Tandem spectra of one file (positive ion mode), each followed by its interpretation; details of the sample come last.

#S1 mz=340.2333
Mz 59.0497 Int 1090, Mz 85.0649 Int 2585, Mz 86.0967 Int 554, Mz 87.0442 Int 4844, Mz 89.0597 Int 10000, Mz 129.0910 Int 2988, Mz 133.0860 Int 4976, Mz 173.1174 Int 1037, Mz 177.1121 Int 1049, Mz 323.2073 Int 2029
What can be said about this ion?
Tentatively C=CCOCCOCCOCCOCCOCCOCCO (C15H30O7, [M+NH4]+). Likely class: Organooxygen compounds. Estimated probability 0.55. Observed at 3.0 min.
Ranked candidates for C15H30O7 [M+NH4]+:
C=CCOCCOCCOCCOCCOCCOCCO 0.55
C=C(C)OCCOCCOCCOCCOCCOCCO 0.04
not listed 0.41
Assigned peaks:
m/z 59.0497 C3H7O+
m/z 85.0649 C5H9O+
m/z 87.0442 C4H7O2+
m/z 89.0597 C4H9O2+
m/z 129.0910 C7H13O2+
m/z 133.0860 C6H13O3+
m/z 173.1174 C9H17O3+
m/z 177.1121 C8H17O4+
m/z 323.2073 C15H31O7+ (NH3 lost)

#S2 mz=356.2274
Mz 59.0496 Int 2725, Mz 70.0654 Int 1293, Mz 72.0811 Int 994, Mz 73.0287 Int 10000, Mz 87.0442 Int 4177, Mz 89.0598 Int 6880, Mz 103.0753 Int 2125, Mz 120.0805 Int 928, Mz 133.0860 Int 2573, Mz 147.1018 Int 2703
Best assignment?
C15H34NO8+; most likely C15H30O8 as [M+NH4]+. No structure assigned. Estimated probability 0.77. Observed at 3.0 min.
Ranked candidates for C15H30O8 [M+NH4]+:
COCCOCCOCCOCCOCCOCCC(=O)OC 0.08
COCCOCCOCCOCCOCCOCCOCC=O 0.03
not listed 0.89
Assigned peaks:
m/z 59.0496 C3H7O+
m/z 73.0287 C3H5O2+
m/z 87.0442 C4H7O2+
m/z 89.0598 C4H9O2+
m/z 103.0753 C5H11O2+
m/z 133.0860 C6H13O3+
m/z 147.1018 C7H15O3+

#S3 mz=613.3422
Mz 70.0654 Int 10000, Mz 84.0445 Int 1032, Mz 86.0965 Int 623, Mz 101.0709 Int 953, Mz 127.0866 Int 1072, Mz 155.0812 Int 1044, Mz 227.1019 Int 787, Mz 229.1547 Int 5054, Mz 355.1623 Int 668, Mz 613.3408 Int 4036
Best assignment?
By mass alone: 127.0866 C6H11N2O+, 101.0709 C4H9N2O+, 86.0965 C5H12N+, 84.0445 C4H6NO+, 70.0654 C4H8N+. No confident formula. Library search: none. Observed at 3.1 min.

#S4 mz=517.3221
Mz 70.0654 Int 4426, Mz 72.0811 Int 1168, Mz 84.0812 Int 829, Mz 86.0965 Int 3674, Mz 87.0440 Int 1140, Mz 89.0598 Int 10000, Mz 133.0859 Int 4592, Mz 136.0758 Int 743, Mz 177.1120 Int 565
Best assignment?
By mass alone: 136.0758 C8H10NO+, 133.0859 C6H13O3+, 89.0598 C4H9O2+, 87.0440 C4H7O2+, 86.0965 C5H12N+, 84.0812 C5H10N+, 72.0811 C4H10N+, 70.0654 C4H8N+. Tentative formulas, best first: C24H45N4O8+, score 0.26. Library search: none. Observed at 3.1 min.

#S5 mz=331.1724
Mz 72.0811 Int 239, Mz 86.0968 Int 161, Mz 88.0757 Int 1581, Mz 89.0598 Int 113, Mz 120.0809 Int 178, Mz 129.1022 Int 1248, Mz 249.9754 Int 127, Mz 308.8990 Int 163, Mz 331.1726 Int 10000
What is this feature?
By mass alone: 120.0809 C8H10N+, 89.0598 C4H9O2+, 88.0757 C4H10NO+, 86.0968 C5H12N+, 72.0811 C4H10N+. No confident formula. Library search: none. Observed at 3.1 min.

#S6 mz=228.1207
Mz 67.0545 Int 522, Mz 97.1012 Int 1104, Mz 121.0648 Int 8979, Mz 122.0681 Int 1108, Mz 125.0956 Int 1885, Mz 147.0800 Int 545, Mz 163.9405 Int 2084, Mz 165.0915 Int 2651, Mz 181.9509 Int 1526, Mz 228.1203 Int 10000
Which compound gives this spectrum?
Likely Dexpanthenol, CC(C)(CO)C(O)C(=O)NCCCO (C9H19NO4, [M+Na]+). Likely class: Fatty Acyls. This ion alone may not settle the call. Estimated probability 0.75. Observed at 3.1 min.
Assigned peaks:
m/z 67.0545 C5H7+
m/z 97.1012 C7H13+
m/z 121.0648 C8H9O+
m/z 125.0956 C8H13O+
m/z 228.1203 C9H19NNaO4+ (precursor)

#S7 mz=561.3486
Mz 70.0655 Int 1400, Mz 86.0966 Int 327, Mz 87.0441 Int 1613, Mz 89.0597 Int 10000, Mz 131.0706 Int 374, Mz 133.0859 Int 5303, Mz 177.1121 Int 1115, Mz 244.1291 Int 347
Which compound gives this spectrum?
By mass alone: 133.0859 C6H13O3+, 89.0597 C4H9O2+, 87.0441 C4H7O2+, 70.0655 C4H8N+. Tentative formulas, best first: C26H49N4O9+, score 0.31. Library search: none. Observed at 3.1 min.

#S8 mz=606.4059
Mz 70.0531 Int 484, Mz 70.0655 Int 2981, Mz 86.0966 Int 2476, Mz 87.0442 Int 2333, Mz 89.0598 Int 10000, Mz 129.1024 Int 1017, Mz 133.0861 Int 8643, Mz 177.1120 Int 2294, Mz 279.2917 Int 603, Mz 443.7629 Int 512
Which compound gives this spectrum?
Tentative composition C27H60NO13+. Estimated probability 0.54. Observed at 3.1 min.
Assigned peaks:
m/z 87.0442 C4H7O2+
m/z 89.0598 C4H9O2+
m/z 133.0861 C6H13O3+
m/z 177.1120 C8H17O4+

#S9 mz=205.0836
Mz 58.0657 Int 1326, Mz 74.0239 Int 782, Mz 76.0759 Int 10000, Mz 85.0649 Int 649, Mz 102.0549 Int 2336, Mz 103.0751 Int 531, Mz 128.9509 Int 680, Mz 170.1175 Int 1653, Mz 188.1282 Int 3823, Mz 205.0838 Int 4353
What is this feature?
Tentative composition C10H14NaO3+. This ion alone may not settle the call. Some main peaks are unassigned, so the spectrum may be mixed. Observed at 3.2 min.

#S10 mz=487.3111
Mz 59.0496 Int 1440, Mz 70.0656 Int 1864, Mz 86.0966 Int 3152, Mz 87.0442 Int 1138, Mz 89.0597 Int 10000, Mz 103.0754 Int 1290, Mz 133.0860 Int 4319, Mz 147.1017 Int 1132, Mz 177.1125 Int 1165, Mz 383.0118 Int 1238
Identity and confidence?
By mass alone: 147.1017 C7H15O3+, 133.0860 C6H13O3+, 103.0754 C5H11O2+, 89.0597 C4H9O2+, 87.0442 C4H7O2+, 86.0966 C5H12N+, 70.0656 C4H8N+, 59.0496 C3H7O+. No confident formula. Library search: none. Observed at 3.2 min.

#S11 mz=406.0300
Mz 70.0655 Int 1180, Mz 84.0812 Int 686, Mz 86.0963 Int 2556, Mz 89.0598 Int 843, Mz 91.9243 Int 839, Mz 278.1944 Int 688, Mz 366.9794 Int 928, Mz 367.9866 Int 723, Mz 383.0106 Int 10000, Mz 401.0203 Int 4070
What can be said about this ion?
By mass alone: 89.0598 C4H9O2+, 86.0963 C5H12N+, 84.0812 C5H10N+, 70.0655 C4H8N+. No confident formula. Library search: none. Observed at 3.2 min.

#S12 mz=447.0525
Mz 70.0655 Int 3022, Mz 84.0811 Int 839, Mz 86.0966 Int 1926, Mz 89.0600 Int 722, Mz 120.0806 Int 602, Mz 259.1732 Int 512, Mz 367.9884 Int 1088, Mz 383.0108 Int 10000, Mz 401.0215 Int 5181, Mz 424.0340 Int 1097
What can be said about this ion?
By mass alone: 120.0806 C8H10N+, 89.0600 C4H9O2+, 86.0966 C5H12N+, 84.0811 C5H10N+, 70.0655 C4H8N+. Tentative formulas, best first: C15H15N2O14+, score 0.14. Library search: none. Observed at 3.2 min.

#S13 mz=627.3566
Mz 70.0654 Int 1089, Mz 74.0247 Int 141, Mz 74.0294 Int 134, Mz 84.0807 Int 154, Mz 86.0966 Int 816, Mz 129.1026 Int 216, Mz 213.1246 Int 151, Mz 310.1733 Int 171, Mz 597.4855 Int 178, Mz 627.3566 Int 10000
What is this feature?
By mass alone: 129.1026 C6H13N2O+, 86.0966 C5H12N+, 84.0807 C5H10N+, 70.0654 C4H8N+. No confident formula. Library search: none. Observed at 3.2 min.

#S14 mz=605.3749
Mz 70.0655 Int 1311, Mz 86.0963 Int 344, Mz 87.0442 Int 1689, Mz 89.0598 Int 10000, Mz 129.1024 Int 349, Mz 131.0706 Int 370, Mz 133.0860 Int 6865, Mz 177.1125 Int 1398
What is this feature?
By mass alone: 133.0860 C6H13O3+, 89.0598 C4H9O2+, 87.0442 C4H7O2+, 70.0655 C4H8N+. No confident formula. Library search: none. Observed at 3.2 min.

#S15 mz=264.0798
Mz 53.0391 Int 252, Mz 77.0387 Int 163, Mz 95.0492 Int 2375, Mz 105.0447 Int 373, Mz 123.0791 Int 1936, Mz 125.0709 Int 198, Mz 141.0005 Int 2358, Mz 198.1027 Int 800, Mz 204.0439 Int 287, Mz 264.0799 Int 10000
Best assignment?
Likely N-(4,6-dimethylpyrimidin-2-yl)benzenesulfonamide, Cc1cc(C)nc(NS(=O)(=O)c2ccccc2)n1 (C12H13N3O2S, [M+H]+). Likely class: Benzene and substituted derivatives. Estimated probability 0.76. Observed at 3.2 min.
Ranked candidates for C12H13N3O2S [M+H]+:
N-(4,6-dimethylpyrimidin-2-yl)benzenesulfonamide, Cc1cc(C)nc(NS(=O)(=O)c2ccccc2)n1 0.76
not listed 0.24
Assigned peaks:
m/z 53.0391 C4H5+
m/z 77.0387 C6H5+ phenyl
m/z 95.0492 C6H7O+
m/z 105.0447 C6H5N2+
m/z 123.0791 C6H9N3+•
m/z 125.0709 C6H9N2O+
m/z 141.0005 C6H5O2S+ (*S(=O)(=O)c1ccccc1)
m/z 198.1027 C12H12N3+ (H2O2S lost)
m/z 264.0799 C12H14N3O2S+ (precursor)

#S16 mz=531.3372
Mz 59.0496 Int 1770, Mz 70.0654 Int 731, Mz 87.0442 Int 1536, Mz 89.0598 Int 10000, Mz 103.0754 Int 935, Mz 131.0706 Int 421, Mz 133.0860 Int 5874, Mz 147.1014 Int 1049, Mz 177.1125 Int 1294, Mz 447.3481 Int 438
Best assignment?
C24H51O12+; most likely C24H50O12 as [M+H]+. No structure assigned. Likely class: Organooxygen compounds. Estimated probability 0.86. Observed at 3.3 min.
Assigned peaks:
m/z 59.0496 C3H7O+
m/z 87.0442 C4H7O2+
m/z 89.0598 C4H9O2+
m/z 103.0754 C5H11O2+
m/z 131.0706 C6H11O3+
m/z 133.0860 C6H13O3+
m/z 147.1014 C7H15O3+
m/z 177.1125 C8H17O4+

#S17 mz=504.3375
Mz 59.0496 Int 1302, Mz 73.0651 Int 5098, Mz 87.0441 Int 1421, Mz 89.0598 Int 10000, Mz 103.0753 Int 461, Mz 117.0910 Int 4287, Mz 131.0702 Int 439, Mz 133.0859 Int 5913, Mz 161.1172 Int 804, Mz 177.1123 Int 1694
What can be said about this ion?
Tentatively CCOCCOCCOCCOCCOCCOCCOCCOCCOCCOCCO (C22H46O11, [M+NH4]+). Likely class: Organooxygen compounds. Estimated probability 0.61. Observed at 3.3 min.
Ranked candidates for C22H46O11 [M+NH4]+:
CCOCCOCCOCCOCCOCCOCCOCCOCCOCCOCCO 0.61
not listed 0.39
Assigned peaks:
m/z 59.0496 C3H7O+
m/z 73.0651 C4H9O+
m/z 87.0441 C4H7O2+
m/z 89.0598 C4H9O2+
m/z 103.0753 C5H11O2+
m/z 117.0910 C6H13O2+
m/z 131.0702 C6H11O3+
m/z 133.0859 C6H13O3+
m/z 161.1172 C8H17O3+
m/z 177.1123 C8H17O4+

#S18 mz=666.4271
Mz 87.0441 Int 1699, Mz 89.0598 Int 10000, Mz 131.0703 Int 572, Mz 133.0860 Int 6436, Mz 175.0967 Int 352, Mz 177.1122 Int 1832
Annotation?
C29H64NO15+; most likely C29H60O15 as [M+NH4]+. No structure assigned. Likely class: Organooxygen compounds. Estimated probability 0.83. Observed at 3.3 min.
Ranked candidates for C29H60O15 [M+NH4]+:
COCCOCCOCCOCCOCCOCCOCCOCCOCCOCCOCCOCCOCCOCCO 0.16
OCCOCCOCCOCCOCCOCCOCCCOCCOCCOCCOCCOCCOCCOCCO (in silico) 0.06
not listed 0.78
Assigned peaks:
m/z 87.0441 C4H7O2+
m/z 89.0598 C4H9O2+
m/z 131.0703 C6H11O3+
m/z 133.0860 C6H13O3+
m/z 177.1122 C8H17O4+

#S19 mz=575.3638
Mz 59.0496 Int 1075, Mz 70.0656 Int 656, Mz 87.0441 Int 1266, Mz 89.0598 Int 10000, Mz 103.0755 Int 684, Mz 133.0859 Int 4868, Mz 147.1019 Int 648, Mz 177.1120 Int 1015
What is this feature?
Tentatively OCCOCCOCCOCCOCCOCCCCOCCOCCOCCOCCOCCOCCO or a related isomer (C26H54O13, [M+H]+). Likely class: Organooxygen compounds. Estimated probability 0.51. Observed at 3.3 min.
Assigned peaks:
m/z 59.0496 C3H7O+
m/z 87.0441 C4H7O2+
m/z 89.0598 C4H9O2+
m/z 103.0755 C5H11O2+
m/z 133.0859 C6H13O3+
m/z 147.1019 C7H15O3+
m/z 177.1120 C8H17O4+

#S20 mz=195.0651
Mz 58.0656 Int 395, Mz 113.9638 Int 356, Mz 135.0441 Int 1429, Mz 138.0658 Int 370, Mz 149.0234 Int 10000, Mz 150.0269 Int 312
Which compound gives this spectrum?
Tentatively Monoethyl phthalate, CCOC(=O)c1ccccc1C(=O)O (C10H10O4, [M+H]+). Likely class: Benzene and substituted derivatives. Estimated probability 0.51. Observed at 3.4 min.
Ranked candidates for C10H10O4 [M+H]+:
Monoethyl phthalate, CCOC(=O)c1ccccc1C(=O)O 0.51
not listed 0.49
Assigned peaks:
m/z 135.0441 C8H7O2+ (C2H4O2 lost)
m/z 149.0234 C8H5O3+ (C2H6O lost)

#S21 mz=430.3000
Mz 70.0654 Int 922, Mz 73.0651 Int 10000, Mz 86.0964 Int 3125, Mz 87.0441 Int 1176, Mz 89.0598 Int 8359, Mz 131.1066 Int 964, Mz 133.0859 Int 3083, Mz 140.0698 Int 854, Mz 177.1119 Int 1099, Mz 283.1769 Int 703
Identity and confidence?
Tentative composition C19H44NO9+. This scan alone may not settle the call. Estimated probability 0.83. Observed at 3.4 min.
Assigned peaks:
m/z 73.0651 C4H9O+
m/z 87.0441 C4H7O2+
m/z 89.0598 C4H9O2+
m/z 131.1066 C7H15O2+
m/z 133.0859 C6H13O3+
m/z 177.1119 C8H17O4+

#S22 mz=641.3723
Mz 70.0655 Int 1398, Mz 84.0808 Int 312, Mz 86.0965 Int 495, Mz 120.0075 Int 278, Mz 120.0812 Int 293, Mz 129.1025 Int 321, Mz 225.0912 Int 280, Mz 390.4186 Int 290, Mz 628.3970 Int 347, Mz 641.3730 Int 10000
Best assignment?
By mass alone: 129.1025 C6H13N2O+, 120.0812 C8H10N+, 86.0965 C5H12N+, 84.0808 C5H10N+, 70.0655 C4H8N+. No confident formula. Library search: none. Observed at 3.4 min.

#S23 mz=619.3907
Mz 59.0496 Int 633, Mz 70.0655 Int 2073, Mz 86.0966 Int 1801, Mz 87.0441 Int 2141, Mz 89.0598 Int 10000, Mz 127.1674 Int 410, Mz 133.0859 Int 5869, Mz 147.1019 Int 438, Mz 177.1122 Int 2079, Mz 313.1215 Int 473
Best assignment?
By mass alone: 89.0598 C4H9O2+, 87.0441 C4H7O2+, 86.0966 C5H12N+, 70.0655 C4H8N+, 59.0496 C3H7O+. Tentative formulas, best first: C29H55N4O10+, score 0.08. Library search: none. Observed at 3.4 min.

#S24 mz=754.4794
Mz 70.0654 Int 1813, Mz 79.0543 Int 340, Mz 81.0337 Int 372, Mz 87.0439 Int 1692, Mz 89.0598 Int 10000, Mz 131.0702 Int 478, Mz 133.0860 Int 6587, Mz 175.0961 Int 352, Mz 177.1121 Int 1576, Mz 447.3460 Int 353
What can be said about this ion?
Tentatively OCCCOCCOCCOCCOCCOCCOCCOCCOCCOCCOCCOCCOCCOCCOCCOCCO or a related isomer (C33H68O17, [M+NH4]+). Estimated probability 0.51. Observed at 3.4 min.
Ranked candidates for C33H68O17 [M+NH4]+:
COCCOCCOCCOCCOCCOCCOCCOCCOCCOCCOCCOCCOCCOCCOCCOCCO 0.30
OCCCOCCOCCOCCOCCOCCOCCOCCOCCOCCOCCOCCOCCOCCOCCOCCO 0.04
not listed 0.66
Assigned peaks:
m/z 87.0439 C4H7O2+
m/z 89.0598 C4H9O2+
m/z 131.0702 C6H11O3+
m/z 133.0860 C6H13O3+
m/z 177.1121 C8H17O4+

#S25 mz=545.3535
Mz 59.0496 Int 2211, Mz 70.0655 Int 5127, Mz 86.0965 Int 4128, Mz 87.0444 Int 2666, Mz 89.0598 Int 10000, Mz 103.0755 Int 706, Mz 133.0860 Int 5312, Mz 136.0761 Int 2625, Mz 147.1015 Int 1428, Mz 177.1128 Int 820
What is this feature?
By mass alone: 136.0761 C8H10NO+, 133.0860 C6H13O3+, 103.0755 C5H11O2+, 89.0598 C4H9O2+, 87.0444 C4H7O2+, 86.0965 C5H12N+, 70.0655 C4H8N+, 59.0496 C3H7O+. Tentative formulas, best first: C26H49N4O8+, score 0.23. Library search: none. Observed at 3.5 min.

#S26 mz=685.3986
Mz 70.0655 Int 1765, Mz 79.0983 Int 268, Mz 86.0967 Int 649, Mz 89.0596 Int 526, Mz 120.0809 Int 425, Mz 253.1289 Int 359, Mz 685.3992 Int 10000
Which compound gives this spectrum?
By mass alone: 120.0809 C8H10N+, 89.0596 C4H9O2+, 86.0967 C5H12N+, 70.0655 C4H8N+. No confident formula. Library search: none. Observed at 3.5 min.

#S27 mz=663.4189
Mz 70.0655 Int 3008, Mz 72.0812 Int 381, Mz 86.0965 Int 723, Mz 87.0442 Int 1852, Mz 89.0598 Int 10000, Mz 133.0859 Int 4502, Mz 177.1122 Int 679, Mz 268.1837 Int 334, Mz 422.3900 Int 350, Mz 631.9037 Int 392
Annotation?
By mass alone: 89.0598 C4H9O2+, 87.0442 C4H7O2+, 86.0965 C5H12N+, 70.0655 C4H8N+. No confident formula. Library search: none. Observed at 3.5 min.

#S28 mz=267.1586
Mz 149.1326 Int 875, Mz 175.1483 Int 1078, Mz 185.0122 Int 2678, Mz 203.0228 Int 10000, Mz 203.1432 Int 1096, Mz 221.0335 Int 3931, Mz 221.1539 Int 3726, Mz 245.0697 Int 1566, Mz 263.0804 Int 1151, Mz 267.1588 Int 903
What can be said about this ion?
The ion is C15H23O4+. Some main peaks are unassigned, so the spectrum may be mixed. Observed at 3.5 min.

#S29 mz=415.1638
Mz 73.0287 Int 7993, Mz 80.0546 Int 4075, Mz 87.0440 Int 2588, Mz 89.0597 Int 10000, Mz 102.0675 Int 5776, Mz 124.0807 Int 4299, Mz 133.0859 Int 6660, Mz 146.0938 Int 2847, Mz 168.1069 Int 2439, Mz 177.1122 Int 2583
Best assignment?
By mass alone: 133.0859 C6H13O3+, 89.0597 C4H9O2+, 87.0440 C4H7O2+, 73.0287 C3H5O2+. No confident formula. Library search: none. Observed at 3.6 min.

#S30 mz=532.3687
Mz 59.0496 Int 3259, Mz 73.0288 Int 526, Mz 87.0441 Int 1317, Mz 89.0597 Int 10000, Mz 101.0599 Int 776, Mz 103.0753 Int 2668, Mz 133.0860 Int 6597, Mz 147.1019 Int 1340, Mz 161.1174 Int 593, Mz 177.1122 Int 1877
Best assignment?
C24H54NO11+; most likely C24H50O11 as [M+NH4]+. No structure assigned. Likely class: Organooxygen compounds. Estimated probability 0.89. Observed at 3.6 min.
Ranked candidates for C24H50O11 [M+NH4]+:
COCCOCCOCCOCCOCCOCCOCCOCCOCCOCCOC(C)C 0.17
not listed 0.83
Assigned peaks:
m/z 59.0496 C3H7O+
m/z 73.0288 C3H5O2+
m/z 87.0441 C4H7O2+
m/z 89.0597 C4H9O2+
m/z 101.0599 C5H9O2+
m/z 103.0753 C5H11O2+
m/z 133.0860 C6H13O3+
m/z 147.1019 C7H15O3+
m/z 161.1174 C8H17O3+
m/z 177.1122 C8H17O4+

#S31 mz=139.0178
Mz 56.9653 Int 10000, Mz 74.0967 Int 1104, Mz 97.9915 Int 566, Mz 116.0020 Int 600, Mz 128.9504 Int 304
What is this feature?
Reads as inorganic or metal-containing ion. Estimated probability 0.80. Observed at 3.6 min.

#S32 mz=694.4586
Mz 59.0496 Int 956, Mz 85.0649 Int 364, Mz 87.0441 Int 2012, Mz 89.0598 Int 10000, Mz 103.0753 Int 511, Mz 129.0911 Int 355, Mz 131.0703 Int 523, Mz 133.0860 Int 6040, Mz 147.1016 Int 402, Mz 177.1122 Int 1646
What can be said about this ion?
C31H68NO15+; most likely C31H64O15 as [M+NH4]+. No structure assigned. Likely class: Organooxygen compounds. Estimated probability 0.85. Observed at 3.6 min.
Assigned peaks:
m/z 59.0496 C3H7O+
m/z 87.0441 C4H7O2+
m/z 89.0598 C4H9O2+
m/z 103.0753 C5H11O2+
m/z 131.0703 C6H11O3+
m/z 133.0860 C6H13O3+
m/z 147.1016 C7H15O3+
m/z 177.1122 C8H17O4+

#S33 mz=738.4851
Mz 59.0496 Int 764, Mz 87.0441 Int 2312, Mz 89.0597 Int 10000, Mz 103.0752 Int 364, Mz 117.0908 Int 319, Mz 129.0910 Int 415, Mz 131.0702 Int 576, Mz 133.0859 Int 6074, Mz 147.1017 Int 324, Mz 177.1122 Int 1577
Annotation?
C33H72NO16+; most likely C33H68O16 as [M+NH4]+. No structure assigned. Likely class: Organooxygen compounds. Estimated probability 0.81. Observed at 3.7 min.
Ranked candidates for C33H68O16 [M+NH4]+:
CCCOCCOCCOCCOCCOCCOCCOCCOCCOCCOCCOCCOCCOCCOCCOCCO 0.20
not listed 0.80
Assigned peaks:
m/z 59.0496 C3H7O+
m/z 87.0441 C4H7O2+
m/z 89.0597 C4H9O2+
m/z 129.0910 C7H13O2+
m/z 131.0702 C6H11O3+
m/z 133.0859 C6H13O3+
m/z 177.1122 C8H17O4+

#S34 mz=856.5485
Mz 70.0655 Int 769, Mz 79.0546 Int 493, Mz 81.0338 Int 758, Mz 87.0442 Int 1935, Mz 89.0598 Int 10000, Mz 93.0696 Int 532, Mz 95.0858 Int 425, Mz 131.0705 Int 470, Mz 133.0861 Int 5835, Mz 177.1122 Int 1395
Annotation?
Tentative composition C38H82NO19+. Likely class: Organooxygen compounds. Estimated probability 0.66. Observed at 3.7 min.
Ranked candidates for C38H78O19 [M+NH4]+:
CCC(CO)(COCCOCCOCCOCCOCCOCCOCCOCCO)COCCOCCOCCOCCOCCOCCOCCOCCO (in silico) 0.08
OCCOCCOCCOCCOCCOCCOCCOCCOCCCCOCCOCCOCCOCCOCCOCCOCCOCCOCCO 0.04
not listed 0.88
Assigned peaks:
m/z 79.0546 C6H7+
m/z 81.0338 C5H5O+
m/z 87.0442 C4H7O2+
m/z 89.0598 C4H9O2+
m/z 93.0696 C7H9+
m/z 95.0858 C7H11+
m/z 131.0705 C6H11O3+
m/z 133.0861 C6H13O3+
m/z 177.1122 C8H17O4+

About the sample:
Organism: Homo sapiens
Instrument: Q Exactive
Preparation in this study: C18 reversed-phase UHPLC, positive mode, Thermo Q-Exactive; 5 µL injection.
This injection: method: C18 reversed-phase, positive mode, Q Exactive; time: 10:00
Project: SEED - - part 1 Jan 2018
MassIVE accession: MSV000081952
